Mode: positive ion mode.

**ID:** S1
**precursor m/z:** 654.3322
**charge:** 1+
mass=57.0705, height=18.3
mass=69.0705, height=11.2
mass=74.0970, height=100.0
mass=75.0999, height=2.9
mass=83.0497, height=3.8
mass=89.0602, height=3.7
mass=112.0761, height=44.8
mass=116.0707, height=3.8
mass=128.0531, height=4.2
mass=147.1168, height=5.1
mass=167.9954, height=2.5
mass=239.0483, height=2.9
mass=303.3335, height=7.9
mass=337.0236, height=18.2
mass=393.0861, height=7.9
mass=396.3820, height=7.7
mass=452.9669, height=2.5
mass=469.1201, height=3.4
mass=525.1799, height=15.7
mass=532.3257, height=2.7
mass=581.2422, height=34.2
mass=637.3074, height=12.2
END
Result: Ion formula probably C33H54NO8P2+. The call may need more than this one scan. Estimated probability 0.69. RT 647 s.
Annotated peaks: 57.0705: C4H9+ | 69.0705: C5H9+ | 147.1168: C11H15+ | 637.3074: C33H51O8P2+ loss of NH3

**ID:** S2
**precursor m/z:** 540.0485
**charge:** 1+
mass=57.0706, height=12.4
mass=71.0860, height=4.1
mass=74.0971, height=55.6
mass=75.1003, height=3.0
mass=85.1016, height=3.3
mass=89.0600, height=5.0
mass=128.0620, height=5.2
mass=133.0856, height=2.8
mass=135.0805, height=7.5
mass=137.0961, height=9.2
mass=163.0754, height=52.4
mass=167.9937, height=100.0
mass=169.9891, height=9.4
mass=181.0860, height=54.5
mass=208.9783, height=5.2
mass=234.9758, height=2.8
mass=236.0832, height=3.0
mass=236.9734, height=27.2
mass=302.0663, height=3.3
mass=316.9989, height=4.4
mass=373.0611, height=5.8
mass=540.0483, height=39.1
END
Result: Low-mass fragments fit 137.0961 C9H13O+, 135.0805 C9H11O+, 89.0600 C4H9O2+, 74.0971 C4H12N+. RT 647 s.

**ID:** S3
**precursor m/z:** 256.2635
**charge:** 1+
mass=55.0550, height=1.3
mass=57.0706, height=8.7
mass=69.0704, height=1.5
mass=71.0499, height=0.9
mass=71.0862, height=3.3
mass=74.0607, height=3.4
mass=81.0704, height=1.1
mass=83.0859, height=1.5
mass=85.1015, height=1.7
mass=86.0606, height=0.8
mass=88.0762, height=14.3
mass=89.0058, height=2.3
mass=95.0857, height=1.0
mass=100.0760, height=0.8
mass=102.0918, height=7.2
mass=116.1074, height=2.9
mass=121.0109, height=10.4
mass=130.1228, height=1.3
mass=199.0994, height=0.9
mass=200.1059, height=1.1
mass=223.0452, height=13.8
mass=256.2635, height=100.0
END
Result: Likely Palmitamide, CCCCCCCCCCCCCCCC(N)=O or a close isomer (C16H33NO, [M+H]+). Estimated probability 0.85. RT 648 s.
Candidates for C16H33NO [M+H]+, with the chance of each: Palmitamide, CCCCCCCCCCCCCCCC(N)=O (42%) | none of these (58%)
Annotated peaks: 55.0550: C4H7+ | 57.0706: C4H9+ | 69.0704: C5H9+ | 71.0499: C4H7O+ | 71.0862: C5H11+ | 74.0607: C3H8NO+ | 81.0704: C6H9+ | 83.0859: C6H11+ | 85.1015: C6H13+ | 86.0606: C4H8NO+ | 88.0762: C4H10NO+ | 95.0857: C7H11+ | 100.0760: C5H10NO+ | 102.0918: C5H12NO+ | 116.1074: C6H14NO+ | 130.1228: C7H16NO+ | 256.2635: C16H34NO+ (precursor)

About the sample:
Acquired on: Q Exactive HF
Preparation in this study: Culture supernatant extracted by solid phase extraction (PPL); untargeted LC-MS/MS on Q Exactive HF.
Extract: solid phase extraction (PPL)
Material: culture supernatant
Dataset: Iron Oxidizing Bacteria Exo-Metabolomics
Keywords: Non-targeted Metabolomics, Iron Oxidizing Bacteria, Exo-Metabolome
